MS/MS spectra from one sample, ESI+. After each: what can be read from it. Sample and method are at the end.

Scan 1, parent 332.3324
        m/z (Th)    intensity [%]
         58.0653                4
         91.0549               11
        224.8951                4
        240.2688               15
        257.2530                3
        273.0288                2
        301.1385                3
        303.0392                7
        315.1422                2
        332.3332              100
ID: [M]+ of C23H42N; probably Benzyl-dimethyl-tetradecylammonium, CCCCCCCCCCCCCC[N+](C)(C)Cc1ccccc1 or a near isomer. Likely class: Benzene and substituted derivatives. tR 16.9 min.
Ranked candidates for C23H42N [M]+: Benzyl-dimethyl-tetradecylammonium, CCCCCCCCCCCCCC[N+](C)(C)Cc1ccccc1: 0.39; something else: 0.61
Annotated peaks: m/z 58.0653 C3H8N+; m/z 91.0549 C7H7+; m/z 240.2688 C16H34N+; m/z 332.3332 C23H42N+ precursor

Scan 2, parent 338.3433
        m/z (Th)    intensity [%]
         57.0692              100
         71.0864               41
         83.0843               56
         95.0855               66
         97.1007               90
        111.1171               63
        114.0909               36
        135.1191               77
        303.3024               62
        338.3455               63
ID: No confident match or formula. tR 16.9 min.

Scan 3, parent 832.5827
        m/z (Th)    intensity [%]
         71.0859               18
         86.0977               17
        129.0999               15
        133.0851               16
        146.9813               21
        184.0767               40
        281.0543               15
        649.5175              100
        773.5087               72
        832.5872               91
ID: Likely the lipid PC 40:7 (C48H82NO8P, [M+H]+). tR 16.9 min.
Annotated peaks: m/z 71.0859 C5H11+; m/z 86.0977 C5H12N+; m/z 184.0767 C12H10NO+; m/z 773.5087 C45H74O8P+; m/z 832.5872 C48H83NO8P+ precursor

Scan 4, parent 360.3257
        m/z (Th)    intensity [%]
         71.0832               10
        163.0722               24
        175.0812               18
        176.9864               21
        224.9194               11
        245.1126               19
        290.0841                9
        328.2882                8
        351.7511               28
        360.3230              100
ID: The ion is C22H43NNaO+. Another ion of the same compound would help confirm this. tR 16.9 min.

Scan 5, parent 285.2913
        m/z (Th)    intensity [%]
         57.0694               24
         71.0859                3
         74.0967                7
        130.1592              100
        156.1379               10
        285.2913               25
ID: Likely 1,1,3,3-Tetrabutylurea, CCCCN(CCCC)C(O)=[N+](CCCC)CCCC (C17H36N2O, [M+H]+). tR 17.0 min.
Ranked candidates for C17H37N2O [M+H]+: 1,1,3,3-Tetrabutylurea, CCCCN(CCCC)C(O)=[N+](CCCC)CCCC: 0.72; something else: 0.28
Annotated peaks: m/z 57.0694 C4H9+; m/z 74.0967 C4H12N+; m/z 130.1592 C8H20N+; m/z 156.1379 C9H18NO+; m/z 285.2913 C17H37N2O+ precursor

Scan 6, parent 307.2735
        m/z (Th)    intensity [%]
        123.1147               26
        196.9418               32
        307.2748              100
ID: The ion is C17H36N2NaO+. Another ion of the same compound would help confirm this. tR 17.0 min.

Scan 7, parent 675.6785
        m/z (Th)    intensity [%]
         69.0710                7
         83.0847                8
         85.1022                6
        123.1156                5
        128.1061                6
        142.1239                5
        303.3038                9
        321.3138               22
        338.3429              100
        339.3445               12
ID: Tentatively the lipid FA 22:1 amide (C22H43NO, [2M+H]+). Another ion of the same compound would help confirm this. tR 17.0 min.
Annotated peaks: m/z 69.0710 C5H9+; m/z 83.0847 C6H11+; m/z 85.1022 C6H13+; m/z 128.1061 C7H14NO+; m/z 142.1239 C8H16NO+; m/z 303.3038 C22H39+; m/z 321.3138 C22H41O+; m/z 338.3429 C22H44NO+

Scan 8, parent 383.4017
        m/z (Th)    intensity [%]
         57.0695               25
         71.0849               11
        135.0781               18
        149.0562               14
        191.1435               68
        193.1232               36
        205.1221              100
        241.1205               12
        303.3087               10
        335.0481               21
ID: Unknown. tR 17.0 min.

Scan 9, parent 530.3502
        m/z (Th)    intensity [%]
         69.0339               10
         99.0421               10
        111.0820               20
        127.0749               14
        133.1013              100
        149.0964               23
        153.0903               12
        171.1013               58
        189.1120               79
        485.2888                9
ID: C31H48NO6+; most likely C31H44O6 as [M+NH4]+. No structure assigned. tR 17.1 min.
Annotated peaks: m/z 69.0339 C4H5O+; m/z 127.0749 C7H11O2+; m/z 133.1013 C10H13+; m/z 149.0964 C10H13O+; m/z 153.0903 C9H13O2+; m/z 171.1013 C9H15O3+; m/z 189.1120 C9H17O4+; m/z 485.2888 C29H41O6+

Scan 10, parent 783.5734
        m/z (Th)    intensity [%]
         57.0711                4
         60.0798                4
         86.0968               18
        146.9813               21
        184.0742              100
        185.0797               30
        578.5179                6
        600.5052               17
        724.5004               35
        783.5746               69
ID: Precursor loses C3H9N to 724.5004. tR 17.2 min.

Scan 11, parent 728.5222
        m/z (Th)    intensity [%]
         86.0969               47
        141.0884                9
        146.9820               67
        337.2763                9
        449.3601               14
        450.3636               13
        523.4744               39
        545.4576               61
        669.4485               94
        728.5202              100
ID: C38H76NNaO8P+; most likely C38H76NO8P as [M+Na]+. No structure assigned. Likely class: Glycerophospholipids. tR 17.2 min.
Annotated peaks: m/z 86.0969 C5H12N+; m/z 141.0884 C6H14NaO2+; m/z 146.9820 C2H5NaO4P+; m/z 523.4744 C33H63O4+; m/z 669.4485 C35H67NaO8P+; m/z 728.5202 C38H76NNaO8P+ precursor

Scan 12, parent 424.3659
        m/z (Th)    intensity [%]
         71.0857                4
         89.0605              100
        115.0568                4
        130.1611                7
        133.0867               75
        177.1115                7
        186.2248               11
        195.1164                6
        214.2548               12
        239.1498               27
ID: [M+NH4]+ of C22H46O6; probably Laureth-5, CCCCCCCCCCCCOCCOCCOCCOCCOCCO or a near isomer. Likely class: Organooxygen compounds. tR 17.3 min.
Ranked candidates for C22H46O6 [M+NH4]+: Laureth-5, CCCCCCCCCCCCOCCOCCOCCOCCOCCO: 0.47; CCCCCCCCCCC(C)OCCOCCOCCOCCOCCO: 0.17; CCCCCCCCCC(CC)OCCOCCOCCOCCOCCO: 0.09; CCCCCCCC(CCCC)OCCOCCOCCOCCOCCO: 0.04; something else: 0.23
Annotated peaks: m/z 71.0857 C5H11+; m/z 239.1498 C10H23O6+

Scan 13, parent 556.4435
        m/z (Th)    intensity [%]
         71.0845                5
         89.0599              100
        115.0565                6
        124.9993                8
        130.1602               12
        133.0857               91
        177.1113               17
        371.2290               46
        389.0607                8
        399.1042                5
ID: [M+NH4]+ of C28H58O9; probably Octaethylene glycol monododecyl ether, CCCCCCCCCCCCOCCOCCOCCOCCOCCOCCOCCOCCO or a near isomer. Likely class: Organooxygen compounds. tR 17.3 min.
Ranked candidates for C28H58O9 [M+NH4]+: Octaethylene glycol monododecyl ether, CCCCCCCCCCCCOCCOCCOCCOCCOCCOCCOCCOCCO: 0.72; something else: 0.28
Annotated peaks: m/z 71.0845 C5H11+; m/z 89.0599 C4H9O2+; m/z 133.0857 C6H13O3+; m/z 177.1113 C8H17O4+; m/z 371.2290 C16H35O9+

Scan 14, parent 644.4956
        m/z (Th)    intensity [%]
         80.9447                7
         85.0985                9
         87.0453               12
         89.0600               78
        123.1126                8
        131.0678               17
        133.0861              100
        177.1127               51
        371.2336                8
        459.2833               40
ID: C32H70NO11+; most likely C32H66O11 as [M+NH4]+. No structure assigned. Likely class: Organooxygen compounds. tR 17.3 min.
Ranked candidates for C32H66O11 [M+NH4]+: CCCCCCCCCCCCOCCOCCOCCOCCOCCOCCOCCOCCOCCOCCO: 0.37; CC(C)CC(C)CC(CC(C)C)OCCOCCOCCOCCOCCOCCOCCOCCOCCOCCO: 0.06; CCCCCCCCCCC(C)OCCOCCOCCOCCOCCOCCOCCOCCOCCOCCO (in silico): 0.04; something else: 0.53
Annotated peaks: m/z 87.0453 C4H7O2+; m/z 89.0600 C4H9O2+; m/z 133.0861 C6H13O3+; m/z 177.1127 C8H17O4+; m/z 459.2833 C20H43O11+

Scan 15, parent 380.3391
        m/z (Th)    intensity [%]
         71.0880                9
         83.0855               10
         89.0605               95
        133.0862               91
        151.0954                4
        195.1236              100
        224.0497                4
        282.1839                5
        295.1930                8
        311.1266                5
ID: [M+NH4]+ of C20H42O5; a weak lead is 3,6,9,12-Tetraoxatetracosan-1-ol, CCCCCCCCCCCCOCCOCCOCCOCCO or something close to it. Likely class: Organooxygen compounds. tR 17.3 min.
Ranked candidates for C20H42O5 [M+NH4]+: 3,6,9,12-Tetraoxatetracosan-1-ol, CCCCCCCCCCCCOCCOCCOCCOCCO: 0.68; 2-[2-[2-(2-dodecan-2-yloxyethoxy)ethoxy]ethoxy]ethanol, CCCCCCCCCCC(C)OCCOCCOCCOCCO: 0.09; 2-[2-[2-(2-dodecan-3-yloxyethoxy)ethoxy]ethoxy]ethanol, CCCCCCCCCC(CC)OCCOCCOCCOCCO: 0.06; something else: 0.17
Annotated peaks: m/z 83.0855 C6H11+; m/z 195.1236 C8H19O5+

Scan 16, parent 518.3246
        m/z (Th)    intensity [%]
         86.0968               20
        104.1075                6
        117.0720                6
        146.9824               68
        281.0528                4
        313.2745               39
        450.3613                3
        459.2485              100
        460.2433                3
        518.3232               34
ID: Tentatively the lipid LPC 16:0 (C24H50NO7P, [M+Na]+). tR 17.4 min.
Annotated peaks: m/z 86.0968 C5H12N+; m/z 104.1075 C5H14NO+; m/z 146.9824 C2H5NaO4P+; m/z 313.2745 C19H37O3+; m/z 459.2485 C21H41NaO7P+; m/z 518.3232 C24H50NNaO7P+ precursor

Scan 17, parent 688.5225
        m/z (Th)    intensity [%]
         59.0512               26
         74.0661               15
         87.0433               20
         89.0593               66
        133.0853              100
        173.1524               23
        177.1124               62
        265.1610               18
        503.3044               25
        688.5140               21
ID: C34H74NO12+; most likely C34H70O12 as [M+NH4]+. No structure assigned. Likely class: Organooxygen compounds. tR 17.4 min.
Ranked candidates for C34H70O12 [M+NH4]+: CCCCCCCCCCCCOCCOCCOCCOCCOCCOCCOCCOCCOCCOCCOCCO: 0.21; something else: 0.79
Annotated peaks: m/z 87.0433 C4H7O2+; m/z 89.0593 C4H9O2+; m/z 133.0853 C6H13O3+; m/z 177.1124 C8H17O4+; m/z 503.3044 C22H47O12+; m/z 688.5140 C34H74NO12+ precursor

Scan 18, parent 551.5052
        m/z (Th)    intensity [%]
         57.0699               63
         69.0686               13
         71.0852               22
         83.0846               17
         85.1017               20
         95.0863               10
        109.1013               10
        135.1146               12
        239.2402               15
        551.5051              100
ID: Best ion formula, uncertain: C35H67O4+. Likely class: Glycerolipids. tR 17.4 min.
Annotated peaks: m/z 57.0699 C4H9+; m/z 71.0852 C5H11+; m/z 83.0846 C6H11+; m/z 85.1017 C6H13+; m/z 95.0863 C7H11+; m/z 109.1013 C8H13+; m/z 551.5051 C35H67O4+ precursor

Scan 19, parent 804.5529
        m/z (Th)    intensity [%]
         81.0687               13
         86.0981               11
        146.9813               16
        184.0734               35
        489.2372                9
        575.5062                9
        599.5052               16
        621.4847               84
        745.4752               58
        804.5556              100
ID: Likely the lipid PC 38:7 (C46H78NO8P, [M+H]+). tR 17.4 min.
Annotated peaks: m/z 184.0734 C5H15NO4P+; m/z 575.5062 C37H67O4+; m/z 599.5052 C39H67O4+; m/z 804.5556 C46H79NO8P+ precursor

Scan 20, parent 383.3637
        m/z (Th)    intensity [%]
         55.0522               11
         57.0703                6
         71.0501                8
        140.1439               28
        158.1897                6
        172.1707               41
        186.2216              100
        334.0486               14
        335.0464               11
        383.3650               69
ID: Best ion formula, uncertain: C23H47N2O2+. tR 17.4 min.
Ranked candidates for C23H46N2O2 [M+H]+: COCN(CCOCN(C)C1CCC(C)CC1)C1CCC(C(C)(C)C)CC1: 0.18; 2,2-dibutyl-N'-dodecylpropanediamide, CCCCCCCCCCCCNC(=O)C(CCCC)(CCCC)C(N)=O: 0.07; something else: 0.75
Annotated peaks: m/z 57.0703 C4H9+; m/z 71.0501 C4H7O+; m/z 140.1439 C9H18N+; m/z 158.1897 C10H24N+; m/z 172.1707 C10H22NO+; m/z 186.2216 C12H28N+; m/z 383.3650 C23H47N2O2+ precursor

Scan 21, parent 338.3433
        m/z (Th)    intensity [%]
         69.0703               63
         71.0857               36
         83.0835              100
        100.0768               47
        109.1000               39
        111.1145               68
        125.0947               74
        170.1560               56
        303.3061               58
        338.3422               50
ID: The ion is C22H44NO+. This scan alone may not settle the call. tR 17.4 min.

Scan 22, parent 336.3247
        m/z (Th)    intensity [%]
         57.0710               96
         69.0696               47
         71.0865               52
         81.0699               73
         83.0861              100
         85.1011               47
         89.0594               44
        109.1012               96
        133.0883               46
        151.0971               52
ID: Tentatively the lipid FA 22:2 amide (C22H41NO, [M+H]+). This scan alone may not settle the call. tR 17.4 min.
Annotated peaks: m/z 57.0710 C4H9+; m/z 69.0696 C5H9+; m/z 71.0865 C5H11+; m/z 81.0699 C6H9+; m/z 83.0861 C6H11+; m/z 85.1011 C6H13+; m/z 109.1012 C8H13+

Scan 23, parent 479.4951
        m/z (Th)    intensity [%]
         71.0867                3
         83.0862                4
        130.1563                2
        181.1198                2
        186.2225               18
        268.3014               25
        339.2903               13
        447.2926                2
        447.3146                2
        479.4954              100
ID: C31H63N2O+; most likely C31H62N2O as [M+H]+. No structure assigned. This scan alone may not settle the call. tR 17.5 min.
Ranked candidates for C31H62N2O [M+H]+: CCCCCCCCC=CCCCCCCCCNC(=O)NCCCCCCCCCCCC (in silico): 0.16; something else: 0.84
Annotated peaks: m/z 71.0867 C5H11+; m/z 83.0862 C6H11+; m/z 186.2225 C12H28N+; m/z 268.3014 C18H38N+; m/z 479.4954 C31H63N2O+ precursor

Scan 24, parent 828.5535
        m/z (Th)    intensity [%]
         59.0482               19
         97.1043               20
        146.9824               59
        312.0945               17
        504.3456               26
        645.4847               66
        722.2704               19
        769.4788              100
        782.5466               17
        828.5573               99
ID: C46H80NNaO8P+; most likely C46H80NO8P as [M+Na]+. No structure assigned. Likely class: Glycerophospholipids. tR 17.5 min.
Annotated peaks: m/z 59.0482 C3H7O+; m/z 146.9824 C2H5NaO4P+; m/z 769.4788 C43H71NaO8P+; m/z 782.5466 C45H78NNaO6P+; m/z 828.5573 C46H80NNaO8P+ precursor

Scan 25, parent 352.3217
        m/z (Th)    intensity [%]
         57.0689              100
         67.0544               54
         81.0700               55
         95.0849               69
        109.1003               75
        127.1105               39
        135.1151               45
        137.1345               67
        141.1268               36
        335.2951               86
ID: Best ion formula, uncertain: C22H42NO2+. tR 17.6 min.
Annotated peaks: m/z 57.0689 C4H9+; m/z 67.0544 C5H7+; m/z 81.0700 C6H9+; m/z 95.0849 C7H11+; m/z 109.1003 C8H13+; m/z 141.1268 C9H17O+; m/z 335.2951 C22H39O2+

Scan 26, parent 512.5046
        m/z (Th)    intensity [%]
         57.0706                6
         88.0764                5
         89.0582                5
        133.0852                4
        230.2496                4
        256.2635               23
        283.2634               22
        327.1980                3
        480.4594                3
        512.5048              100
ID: Best ion formula, uncertain: C32H66NO3+. This scan alone may not settle the call. tR 17.6 min.
Annotated peaks: m/z 57.0706 C4H9+; m/z 88.0764 C4H10NO+; m/z 230.2496 C14H32NO+; m/z 256.2635 C16H34NO+; m/z 283.2634 C18H35O2+; m/z 512.5048 C32H66NO3+ precursor

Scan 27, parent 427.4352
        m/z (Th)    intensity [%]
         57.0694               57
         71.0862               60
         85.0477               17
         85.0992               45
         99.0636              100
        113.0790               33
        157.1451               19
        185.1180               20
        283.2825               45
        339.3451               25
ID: Unknown. tR 17.6 min.

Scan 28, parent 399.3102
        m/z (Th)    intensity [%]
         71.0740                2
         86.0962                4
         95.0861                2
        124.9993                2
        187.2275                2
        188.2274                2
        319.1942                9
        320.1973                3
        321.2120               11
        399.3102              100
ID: Not annotated. tR 17.6 min.

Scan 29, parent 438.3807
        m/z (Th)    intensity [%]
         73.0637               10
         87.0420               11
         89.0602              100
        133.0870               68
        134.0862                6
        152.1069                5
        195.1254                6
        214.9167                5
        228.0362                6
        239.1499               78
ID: C23H52NO6+; most likely C23H48O6 as [M+NH4]+. No structure assigned. Likely class: Organooxygen compounds. tR 17.6 min.
Ranked candidates for C23H48O6 [M+NH4]+: 2-[2-[2-[2-(2-tridecoxyethoxy)ethoxy]ethoxy]ethoxy]ethanol, CCCCCCCCCCCCCOCCOCCOCCOCCOCCO: 0.13; CCCCCCCCCCCC(C)OCCOCCOCCOCCOCCO (in silico): 0.08; CCCCCCCC(CCCCC)OCCOCCOCCOCCOCCO: 0.03; something else: 0.76
Annotated peaks: m/z 152.1069 C9H14NO+; m/z 239.1499 C10H23O6+

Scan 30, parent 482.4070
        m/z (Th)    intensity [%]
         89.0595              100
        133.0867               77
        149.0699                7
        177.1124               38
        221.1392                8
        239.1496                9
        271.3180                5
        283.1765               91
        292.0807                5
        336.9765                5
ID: C25H56NO7+; most likely C25H52O7 as [M+NH4]+. No structure assigned. Likely class: Organooxygen compounds. tR 17.7 min.
Ranked candidates for C25H52O7 [M+NH4]+: CCCCCCCCCCCCCOCCOCCOCCOCCOCCOCCO: 0.27; CCCCCCCCCCCC(C)OCCOCCOCCOCCOCCOCCO (in silico): 0.08; something else: 0.65
Annotated peaks: m/z 239.1496 C10H23O6+; m/z 283.1765 C12H27O7+

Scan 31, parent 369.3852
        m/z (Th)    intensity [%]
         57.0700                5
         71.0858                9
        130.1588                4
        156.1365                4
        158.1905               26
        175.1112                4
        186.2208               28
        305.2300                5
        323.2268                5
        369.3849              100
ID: C23H49N2O+; most likely C23H48N2O as [M+H]+. No structure assigned. Likely class: Organic carbonic acids and derivatives. tR 17.7 min.
Ranked candidates for C23H48N2O [M+H]+: 1-decyl-3-dodecylurea, CCCCCCCCCCCCNC(=O)NCCCCCCCCCC: 0.26; 1-octyl-3-tetradecylurea, CCCCCCCCCCCCCCNC(=O)NCCCCCCCC: 0.09; something else: 0.65
Annotated peaks: m/z 57.0700 C4H9+; m/z 71.0858 C5H11+; m/z 130.1588 C8H20N+; m/z 158.1905 C10H24N+; m/z 186.2208 C12H28N+; m/z 369.3849 C23H49N2O+ precursor

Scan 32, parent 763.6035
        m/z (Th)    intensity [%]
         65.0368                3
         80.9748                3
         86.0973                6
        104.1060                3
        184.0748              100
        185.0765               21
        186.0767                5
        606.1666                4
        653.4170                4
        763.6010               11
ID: Best ion formula, uncertain: C41H84N2O8P+. tR 17.7 min.
Annotated peaks: m/z 86.0973 C5H12N+; m/z 186.0767 C8H12NO4+; m/z 763.6010 C41H84N2O8P+ precursor

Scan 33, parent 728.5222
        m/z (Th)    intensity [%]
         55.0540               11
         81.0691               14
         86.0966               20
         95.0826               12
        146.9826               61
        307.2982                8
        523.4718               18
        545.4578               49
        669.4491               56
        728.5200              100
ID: C38H76NNaO8P+; most likely C38H76NO8P as [M+Na]+. No structure assigned. Likely class: Glycerophospholipids. tR 17.7 min.
Annotated peaks: m/z 55.0540 C4H7+; m/z 81.0691 C6H9+; m/z 86.0966 C5H12N+; m/z 146.9826 C2H5NaO4P+; m/z 669.4491 C35H67NaO8P+; m/z 728.5200 C38H76NNaO8P+ precursor

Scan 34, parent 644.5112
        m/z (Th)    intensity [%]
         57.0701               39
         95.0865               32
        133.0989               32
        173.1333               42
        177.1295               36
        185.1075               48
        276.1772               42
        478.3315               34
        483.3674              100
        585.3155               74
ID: The ion is C36H70NO8+. This scan alone may not settle the call. tR 17.9 min.

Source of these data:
Sample origin: Mus musculus
Instrument: 6545 Q-TOF LC/MS
Study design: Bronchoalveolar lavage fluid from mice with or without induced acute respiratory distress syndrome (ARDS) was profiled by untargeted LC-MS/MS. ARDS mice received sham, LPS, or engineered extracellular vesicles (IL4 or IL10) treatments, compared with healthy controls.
Preparation in this study: BALF extracted with chloroform-methanol-water (1:3:1); Agilent 6545 Q-TOF, Poroshell 120 SB-C18 reversed-phase column, positive ESI mode, MS1 threshold 1E4, MS2 1E3.
Extract: chloroform-methanol-water (1:3:1)
Latitude and longitude as deposited: 40.00 N, 83.02 W
Material: bronchoalveolar lavage fluid
Treatment: ARDS, sham treatment
Health: ARDS
Study: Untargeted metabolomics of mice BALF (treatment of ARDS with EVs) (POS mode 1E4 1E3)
